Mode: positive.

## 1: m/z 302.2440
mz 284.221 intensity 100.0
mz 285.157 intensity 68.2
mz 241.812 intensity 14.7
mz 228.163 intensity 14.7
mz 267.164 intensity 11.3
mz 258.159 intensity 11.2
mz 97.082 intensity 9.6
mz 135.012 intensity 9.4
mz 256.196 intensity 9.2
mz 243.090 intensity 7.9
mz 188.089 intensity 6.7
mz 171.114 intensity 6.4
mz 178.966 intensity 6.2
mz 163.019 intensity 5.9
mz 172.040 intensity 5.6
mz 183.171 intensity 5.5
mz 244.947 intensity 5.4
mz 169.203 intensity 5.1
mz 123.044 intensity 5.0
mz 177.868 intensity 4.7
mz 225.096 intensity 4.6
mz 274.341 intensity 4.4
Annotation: Ion formula C18H33NNaO+; adduct and structure open. This ion alone may not settle the call. Some main peaks are unassigned, so the spectrum may be mixed. It comes off at 31.6 min.

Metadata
Species: Homo sapiens
MS platform: LTQ Orbitrap Velos
Treatment: MERS-CoV delta35 mutant infection
Method: lipidomics, positive mode
Material: Calu-3 2B4 cells
Time: 18 hours
Project: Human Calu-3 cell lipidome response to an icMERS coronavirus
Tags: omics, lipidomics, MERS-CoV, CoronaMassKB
